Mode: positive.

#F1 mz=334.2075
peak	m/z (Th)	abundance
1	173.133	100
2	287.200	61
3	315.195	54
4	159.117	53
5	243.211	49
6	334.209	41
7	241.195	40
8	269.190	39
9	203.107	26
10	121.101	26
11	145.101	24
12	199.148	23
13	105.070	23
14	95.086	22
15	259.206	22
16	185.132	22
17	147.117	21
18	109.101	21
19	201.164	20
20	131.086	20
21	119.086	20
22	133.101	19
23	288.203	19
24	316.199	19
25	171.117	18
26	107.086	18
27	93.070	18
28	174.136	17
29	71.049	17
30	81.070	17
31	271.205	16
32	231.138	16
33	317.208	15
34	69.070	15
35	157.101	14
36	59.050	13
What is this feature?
Ion formula probably C20H29O4+. What was isolated is the M+1 isotope of that ion. Retention 255 s.

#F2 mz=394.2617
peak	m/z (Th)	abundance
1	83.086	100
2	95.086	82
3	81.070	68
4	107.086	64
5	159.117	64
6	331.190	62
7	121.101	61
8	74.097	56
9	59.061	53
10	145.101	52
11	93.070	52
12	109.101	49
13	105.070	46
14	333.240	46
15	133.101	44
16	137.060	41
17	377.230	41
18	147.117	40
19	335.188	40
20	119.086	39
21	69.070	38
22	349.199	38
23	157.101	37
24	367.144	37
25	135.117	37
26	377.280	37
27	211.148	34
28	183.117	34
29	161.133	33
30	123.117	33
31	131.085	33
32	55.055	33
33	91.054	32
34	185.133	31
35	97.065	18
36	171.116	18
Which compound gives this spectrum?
Ranked ion formulas (unconfirmed): C19H40NO5S+ (81% of fragment height). Precursor loses C3H9N to 335.188. Fragments with one fitting formula: 171.116 C13H15+, 161.133 C12H17+, 159.117 C12H15+, 157.101 C12H13+, 147.117 C11H15+, 145.101 C11H13+, 135.117 C10H15+, 131.085 C10H11+, 123.117 C9H15+, 119.086 C9H11+, 109.101 C8H13+, 107.086 C8H11+, 105.070 C8H9+, 95.086 C7H11+, 93.070 C7H9+, 91.054 C7H7+, 83.086 C6H11+, 81.070 C6H9+, 74.097 C4H12N+, 69.070 C5H9+, 59.061 C2H7N2+, 55.055 C4H7+. Retention 252 s.

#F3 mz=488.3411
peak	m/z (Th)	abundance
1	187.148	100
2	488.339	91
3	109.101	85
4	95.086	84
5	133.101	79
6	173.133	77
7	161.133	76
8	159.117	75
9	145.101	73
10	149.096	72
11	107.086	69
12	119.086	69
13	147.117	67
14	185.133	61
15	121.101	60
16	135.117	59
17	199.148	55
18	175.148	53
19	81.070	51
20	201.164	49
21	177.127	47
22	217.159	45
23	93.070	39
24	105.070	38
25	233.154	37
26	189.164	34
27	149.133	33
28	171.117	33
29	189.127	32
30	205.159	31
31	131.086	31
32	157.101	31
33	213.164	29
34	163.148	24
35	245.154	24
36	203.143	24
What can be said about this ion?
Ranked ion formulas (unconfirmed): C26H50NO5S+ (100% of fragment height). Fragments with one fitting formula: 173.133 C13H17+, 171.117 C13H15+, 163.148 C12H19+, 161.133 C12H17+, 159.117 C12H15+, 157.101 C12H13+, 149.133 C11H17+, 147.117 C11H15+, 145.101 C11H13+, 135.117 C10H15+, 131.086 C10H11+, 119.086 C9H11+, 109.101 C8H13+, 107.086 C8H11+, 105.070 C8H9+, 95.086 C7H11+, 93.070 C7H9+, 81.070 C6H9+. Retention 252 s.

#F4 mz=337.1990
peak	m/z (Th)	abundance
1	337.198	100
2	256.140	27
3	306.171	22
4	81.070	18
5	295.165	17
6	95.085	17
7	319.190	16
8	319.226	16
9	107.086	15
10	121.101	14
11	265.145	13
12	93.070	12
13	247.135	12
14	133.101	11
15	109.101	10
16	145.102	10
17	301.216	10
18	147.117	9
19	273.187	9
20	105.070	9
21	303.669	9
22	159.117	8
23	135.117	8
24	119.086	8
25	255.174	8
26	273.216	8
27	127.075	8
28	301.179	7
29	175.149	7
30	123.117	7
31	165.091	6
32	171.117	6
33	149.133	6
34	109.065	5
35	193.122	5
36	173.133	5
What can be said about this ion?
Precursor loses H2O to 319.190, 2 H2O to 301.179. Fragments with one fitting formula: 173.133 C13H17+, 171.117 C13H15+, 159.117 C12H15+, 149.133 C11H17+, 147.117 C11H15+, 145.102 C11H13+, 135.117 C10H15+, 123.117 C9H15+, 119.086 C9H11+, 109.101 C8H13+, 107.086 C8H11+, 105.070 C8H9+, 95.085 C7H11+, 93.070 C7H9+, 81.070 C6H9+. Retention 257 s.

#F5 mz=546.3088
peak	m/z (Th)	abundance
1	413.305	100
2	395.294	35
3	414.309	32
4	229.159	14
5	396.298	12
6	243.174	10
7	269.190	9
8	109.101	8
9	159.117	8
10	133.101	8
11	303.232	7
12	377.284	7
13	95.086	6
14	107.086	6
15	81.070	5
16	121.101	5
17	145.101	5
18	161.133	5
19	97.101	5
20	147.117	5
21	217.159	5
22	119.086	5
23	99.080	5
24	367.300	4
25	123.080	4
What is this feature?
Ion formula probably C27H48NO8S+. Retention 254 s.

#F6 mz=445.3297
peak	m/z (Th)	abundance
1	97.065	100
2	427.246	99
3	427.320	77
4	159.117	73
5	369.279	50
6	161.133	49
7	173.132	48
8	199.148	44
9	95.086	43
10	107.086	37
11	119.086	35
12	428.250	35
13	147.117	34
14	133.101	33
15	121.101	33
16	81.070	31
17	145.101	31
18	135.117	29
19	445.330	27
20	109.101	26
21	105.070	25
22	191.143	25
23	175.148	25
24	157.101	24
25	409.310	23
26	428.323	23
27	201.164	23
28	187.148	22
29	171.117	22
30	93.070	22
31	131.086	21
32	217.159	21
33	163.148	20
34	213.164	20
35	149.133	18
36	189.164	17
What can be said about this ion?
Likely formula C28H44O4 ([M+H]+, ion C28H45O4+). Retention 251 s.
Peaks:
- 81.070: C6H9+
- 93.070: C7H9+
- 95.086: C7H11+
- 97.065: C6H9O+
- 105.070: C8H9+
- 107.086: C8H11+
- 109.101: C8H13+
- 119.086: C9H11+
- 131.086: C10H11+
- 135.117: C10H15+
- 145.101: C11H13+
- 147.117: C11H15+
- 149.133: C11H17+
- 157.101: C12H13+
- 159.117: C12H15+
- 161.133: C12H17+
- 163.148: C12H19+
- 171.117: C13H15+
- 173.132: C13H17+
- 175.148: C13H19+
- 187.148: C14H19+
- 189.164: C14H21+
- 191.143: C13H19O+
- 199.148: C15H19+
- 201.164: C15H21+
- 213.164: C16H21+
- 217.159: C15H21O+
- 369.279: C25H37O2+ (C3H8O2 lost)
- 409.310: C28H41O2+ (2 H2O lost)
- 427.320: C28H43O3+ (H2O lost)
- 445.330: precursor

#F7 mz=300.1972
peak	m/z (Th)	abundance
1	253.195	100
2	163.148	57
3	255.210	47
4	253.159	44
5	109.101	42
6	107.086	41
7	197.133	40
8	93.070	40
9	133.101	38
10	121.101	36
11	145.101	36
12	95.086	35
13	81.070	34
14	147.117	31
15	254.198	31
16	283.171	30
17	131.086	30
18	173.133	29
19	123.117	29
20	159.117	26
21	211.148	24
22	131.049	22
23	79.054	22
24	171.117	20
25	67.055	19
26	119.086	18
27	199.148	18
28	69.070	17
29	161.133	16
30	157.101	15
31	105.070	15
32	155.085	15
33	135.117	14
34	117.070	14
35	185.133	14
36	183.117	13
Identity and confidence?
Precursor loses NH3 to 283.171. Fragments with one fitting formula: 173.133 C13H17+, 171.117 C13H15+, 163.148 C12H19+, 161.133 C12H17+, 159.117 C12H15+, 157.101 C12H13+, 155.085 C12H11+, 147.117 C11H15+, 145.101 C11H13+, 135.117 C10H15+, 131.086 C10H11+, 123.117 C9H15+, 119.086 C9H11+, 117.070 C9H9+, 109.101 C8H13+, 107.086 C8H11+, 105.070 C8H9+, 95.086 C7H11+, 93.070 C7H9+, 81.070 C6H9+, 79.054 C6H7+, 69.070 C5H9+, 67.055 C5H7+. Retention 254 s.

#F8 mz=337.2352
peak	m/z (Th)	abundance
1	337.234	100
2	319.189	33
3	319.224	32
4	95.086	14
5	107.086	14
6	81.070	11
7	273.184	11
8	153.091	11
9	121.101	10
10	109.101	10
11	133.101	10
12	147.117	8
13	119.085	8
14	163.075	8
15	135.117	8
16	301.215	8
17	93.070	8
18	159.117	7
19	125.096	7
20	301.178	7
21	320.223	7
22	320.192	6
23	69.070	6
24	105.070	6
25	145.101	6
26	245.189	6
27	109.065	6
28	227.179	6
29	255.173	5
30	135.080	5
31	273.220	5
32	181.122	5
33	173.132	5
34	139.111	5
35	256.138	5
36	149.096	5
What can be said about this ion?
Precursor loses H2O to 319.224, 2 H2O to 301.215, CH2O2 + H2O to 273.220. Fragments with one fitting formula: 173.132 C13H17+, 147.117 C11H15+, 145.101 C11H13+, 135.117 C10H15+, 119.085 C9H11+, 109.101 C8H13+, 107.086 C8H11+, 105.070 C8H9+, 95.086 C7H11+, 93.070 C7H9+, 81.070 C6H9+, 69.070 C5H9+. Retention 253 s.

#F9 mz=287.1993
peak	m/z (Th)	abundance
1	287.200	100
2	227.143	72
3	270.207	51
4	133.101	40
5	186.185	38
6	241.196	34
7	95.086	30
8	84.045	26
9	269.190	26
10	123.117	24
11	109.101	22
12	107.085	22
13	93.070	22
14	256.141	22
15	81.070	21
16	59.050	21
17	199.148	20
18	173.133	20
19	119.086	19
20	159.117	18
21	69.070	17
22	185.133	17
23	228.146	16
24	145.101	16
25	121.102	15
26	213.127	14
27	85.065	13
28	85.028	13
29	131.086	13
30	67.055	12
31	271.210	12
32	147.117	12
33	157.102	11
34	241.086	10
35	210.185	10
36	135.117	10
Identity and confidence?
Ion formula probably C19H27O2+. Retention 249 s.
Peaks:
- 59.050: C3H7O+
- 67.055: C5H7+
- 69.070: C5H9+
- 81.070: C6H9+
- 85.028: C4H5O2+
- 85.065: C5H9O+
- 93.070: C7H9+
- 95.086: C7H11+
- 107.085: C8H11+
- 109.101: C8H13+
- 119.086: C9H11+
- 123.117: C9H15+
- 131.086: C10H11+
- 135.117: C10H15+
- 145.101: C11H13+
- 147.117: C11H15+
- 157.102: C12H13+
- 159.117: C12H15+
- 173.133: C13H17+
- 185.133: C14H17+
- 199.148: C15H19+ (C4H8O2 lost)
- 213.127: C15H17O+ (C4H10O lost)
- 227.143: C16H19O+ (C3H8O lost)
- 241.196: C18H25+ (CH2O2 lost)
- 269.190: C19H25O+ (H2O lost)
- 287.200: precursor
Candidates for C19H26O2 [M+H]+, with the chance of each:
- CC(C=CC1=CCCCC1(C)C)=CC=CC(C)=CC(=O)O 6%
- CC(C=CC=CC=CC1=C(C)CCCC1(C)C)=CC(=O)O 5%
- CC(C=CC1=C(C)CCCC1C)=CC=CC(C)=CC(=O)O 4%
- none of these 85%

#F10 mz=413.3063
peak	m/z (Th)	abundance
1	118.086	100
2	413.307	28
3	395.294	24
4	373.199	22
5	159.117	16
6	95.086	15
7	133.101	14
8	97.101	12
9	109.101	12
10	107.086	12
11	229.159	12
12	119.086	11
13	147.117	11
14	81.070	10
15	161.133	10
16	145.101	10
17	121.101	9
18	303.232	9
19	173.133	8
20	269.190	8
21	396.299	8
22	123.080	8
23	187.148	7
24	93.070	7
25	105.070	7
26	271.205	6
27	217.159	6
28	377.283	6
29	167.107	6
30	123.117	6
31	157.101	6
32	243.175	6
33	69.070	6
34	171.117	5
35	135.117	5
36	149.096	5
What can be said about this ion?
Ion formula C27H41O3+; adduct and structure open. Likely class: Steroids and steroid derivatives. Retention 255 s.
Peaks:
- 69.070: C5H9+
- 81.070: C6H9+
- 93.070: C7H9+
- 95.086: C7H11+
- 97.101: C7H13+
- 105.070: C8H9+
- 107.086: C8H11+
- 109.101: C8H13+
- 119.086: C9H11+
- 123.080: C8H11O+
- 123.117: C9H15+
- 135.117: C10H15+
- 145.101: C11H13+
- 147.117: C11H15+
- 149.096: C10H13O+
- 157.101: C12H13+
- 159.117: C12H15+
- 161.133: C12H17+
- 167.107: C10H15O2+
- 171.117: C13H15+
- 173.133: C13H17+
- 187.148: C14H19+
- 217.159: C15H21O+
- 229.159: C16H21O+
- 243.175: C17H23O+
- 269.190: C19H25O+
- 271.205: C19H27O+
- 303.232: C20H31O2+
- 377.283: C27H37O+ (2 H2O lost)
- 395.294: C27H39O2+ (H2O lost)
- 413.307: precursor
Candidates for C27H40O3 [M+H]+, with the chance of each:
- Calcipotriol, C=C1C(=CC=C2CCCC3(C)C2CCC3C(C)C=CC(O)C2CC2)CC(O)CC1O 10%
- none of these 90%

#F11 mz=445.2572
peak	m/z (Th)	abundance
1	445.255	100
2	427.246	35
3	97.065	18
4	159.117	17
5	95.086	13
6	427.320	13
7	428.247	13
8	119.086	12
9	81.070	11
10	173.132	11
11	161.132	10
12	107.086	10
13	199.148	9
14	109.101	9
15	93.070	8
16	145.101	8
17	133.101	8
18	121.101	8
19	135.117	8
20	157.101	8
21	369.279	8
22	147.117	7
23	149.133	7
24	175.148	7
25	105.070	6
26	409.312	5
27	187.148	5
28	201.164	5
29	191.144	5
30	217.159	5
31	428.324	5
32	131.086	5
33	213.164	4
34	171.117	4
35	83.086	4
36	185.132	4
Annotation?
Likely formula C24H38O6 ([M+Na]+, ion C24H38NaO6+). Likely class: Steroids and steroid derivatives. Retention 253 s.
Peaks:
- 81.070: C6H9+
- 83.086: C6H11+
- 93.070: C7H9+
- 95.086: C7H11+
- 97.065: C6H9O+
- 105.070: C8H9+
- 107.086: C8H11+
- 109.101: C8H13+
- 119.086: C9H11+
- 131.086: C10H11+
- 135.117: C10H15+
- 145.101: C11H13+
- 147.117: C11H15+
- 149.133: C11H17+
- 157.101: C12H13+
- 159.117: C12H15+
- 161.132: C12H17+
- 171.117: C13H15+
- 173.132: C13H17+
- 175.148: C13H19+
- 185.132: C14H17+
- 187.148: C14H19+
- 191.144: C13H19O+
- 199.148: C15H19+
- 201.164: C15H21+
- 213.164: C16H21+
- 217.159: C15H21O+
- 427.246: C24H36NaO5+ (H2O lost)
- 445.255: precursor

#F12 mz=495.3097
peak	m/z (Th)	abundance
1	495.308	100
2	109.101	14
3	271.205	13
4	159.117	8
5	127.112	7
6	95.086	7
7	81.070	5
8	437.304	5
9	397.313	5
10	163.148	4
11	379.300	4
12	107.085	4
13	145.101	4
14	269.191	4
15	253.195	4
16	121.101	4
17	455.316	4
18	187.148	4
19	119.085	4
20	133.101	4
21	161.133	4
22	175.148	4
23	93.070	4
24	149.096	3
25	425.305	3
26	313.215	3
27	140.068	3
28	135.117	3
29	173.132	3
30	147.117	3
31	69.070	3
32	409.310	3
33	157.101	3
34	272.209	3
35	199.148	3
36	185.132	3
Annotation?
Ion formula probably C29H44NaO5+. Retention 255 s.
Peaks:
- 69.070: C5H9+
- 81.070: C6H9+
- 93.070: C7H9+
- 95.086: C7H11+
- 107.085: C8H11+
- 109.101: C8H13+
- 119.085: C9H11+
- 127.112: C8H15O+
- 135.117: C10H15+
- 145.101: C11H13+
- 147.117: C11H15+
- 149.096: C10H13O+
- 157.101: C12H13+
- 159.117: C12H15+
- 161.133: C12H17+
- 163.148: C12H19+
- 173.132: C13H17+
- 175.148: C13H19+
- 185.132: C14H17+
- 187.148: C14H19+
- 199.148: C15H19+
- 253.195: C19H25+
- 269.191: C19H25O+
- 271.205: C19H27O+
- 495.308: precursor

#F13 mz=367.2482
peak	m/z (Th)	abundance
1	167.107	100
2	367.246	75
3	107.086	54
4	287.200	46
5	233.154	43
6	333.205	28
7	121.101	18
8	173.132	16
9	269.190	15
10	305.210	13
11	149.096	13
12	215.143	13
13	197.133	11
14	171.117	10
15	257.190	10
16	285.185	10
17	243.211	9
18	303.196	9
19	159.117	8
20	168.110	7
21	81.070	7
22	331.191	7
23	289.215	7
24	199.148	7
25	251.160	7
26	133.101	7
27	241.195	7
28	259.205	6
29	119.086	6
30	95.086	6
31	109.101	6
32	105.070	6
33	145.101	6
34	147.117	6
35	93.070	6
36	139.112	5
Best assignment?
Ion formula probably C21H35O5+. This scan alone may not settle the call. Retention 259 s.
Peaks:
- 81.070: C6H9+
- 93.070: C7H9+
- 95.086: C7H11+
- 105.070: C8H9+
- 107.086: C8H11+
- 109.101: C8H13+
- 119.086: C9H11+
- 139.112: C9H15O+
- 145.101: C11H13+
- 147.117: C11H15+
- 149.096: C10H13O+
- 159.117: C12H15+
- 167.107: C10H15O2+
- 171.117: C13H15+
- 173.132: C13H17+
- 197.133: C15H17+
- 199.148: C15H19+
- 233.154: C15H21O2+
- 241.195: C18H25+
- 243.211: C18H27+
- 257.190: C18H25O+
- 259.205: C18H27O+
- 269.190: C19H25O+ (C2H10O4 lost)
- 285.185: C19H25O2+ (C2H10O3 lost)
- 287.200: C19H27O2+ (C2H8O3 lost)
- 289.215: C19H29O2+ (C2H6O3 lost)
- 303.196: C19H27O3+ (C2H8O2 lost)
- 305.210: C19H29O3+ (C2H6O2 lost)
- 333.205: C20H29O4+ (CH6O lost)
- 367.246: precursor
Candidates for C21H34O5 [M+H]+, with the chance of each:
- Cortolone, CC12CCC(O)CC1CCC1C2C(=O)CC2(C)C1CCC2(O)C(O)CO 18%
- none of these 82%

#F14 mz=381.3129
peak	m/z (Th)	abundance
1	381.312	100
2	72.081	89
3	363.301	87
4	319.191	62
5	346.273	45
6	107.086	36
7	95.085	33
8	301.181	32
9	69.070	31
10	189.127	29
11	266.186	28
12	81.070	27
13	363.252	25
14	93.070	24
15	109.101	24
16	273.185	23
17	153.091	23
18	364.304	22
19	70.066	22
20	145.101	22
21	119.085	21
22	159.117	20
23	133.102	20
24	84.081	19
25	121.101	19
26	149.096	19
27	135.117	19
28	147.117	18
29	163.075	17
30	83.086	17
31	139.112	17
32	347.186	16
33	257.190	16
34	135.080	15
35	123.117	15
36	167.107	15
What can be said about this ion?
Likely formula C22H40N2O3 ([M+H]+, ion C22H41N2O3+). This scan alone may not settle the call. Retention 249 s.
Peaks:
- 69.070: C5H9+
- 70.066: C4H8N+
- 72.081: C4H10N+
- 81.070: C6H9+
- 83.086: C6H11+
- 84.081: C5H10N+
- 93.070: C7H9+
- 95.085: C7H11+
- 107.086: C8H11+
- 109.101: C8H13+
- 119.085: C9H11+
- 123.117: C9H15+
- 135.080: C9H11O+
- 135.117: C10H15+
- 139.112: C9H15O+
- 145.101: C11H13+
- 147.117: C11H15+
- 149.096: C10H13O+
- 153.091: C9H13O2+
- 159.117: C12H15+
- 163.075: C10H11O2+
- 167.107: C10H15O2+
- 189.127: C13H17O+
- 346.273: C22H36NO2+ (H2O + NH3 lost)
- 363.301: C22H39N2O2+ (H2O lost)
- 381.312: precursor

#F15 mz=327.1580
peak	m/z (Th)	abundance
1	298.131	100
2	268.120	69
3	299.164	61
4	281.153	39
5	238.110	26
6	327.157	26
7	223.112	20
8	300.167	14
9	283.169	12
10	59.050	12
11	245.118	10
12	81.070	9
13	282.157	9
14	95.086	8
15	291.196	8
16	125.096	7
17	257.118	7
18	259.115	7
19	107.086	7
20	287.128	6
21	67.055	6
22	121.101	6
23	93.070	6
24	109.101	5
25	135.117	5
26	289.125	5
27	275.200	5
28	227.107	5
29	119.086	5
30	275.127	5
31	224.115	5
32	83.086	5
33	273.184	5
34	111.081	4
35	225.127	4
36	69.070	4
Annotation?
Ion formula probably C20H23O4+. This scan alone may not settle the call. Some main peaks are unassigned, so the spectrum may be mixed. Retention 252 s.

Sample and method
Sample origin: Mus musculus
Mass spectrometer: Q Exactive
Preparation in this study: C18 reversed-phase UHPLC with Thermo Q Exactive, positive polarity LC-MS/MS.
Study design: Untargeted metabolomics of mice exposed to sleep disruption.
Strain: C57BL/6N
Treatment: sleep disruption (group not specified)
Method: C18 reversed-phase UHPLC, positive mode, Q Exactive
Project: ONR MouseStudy
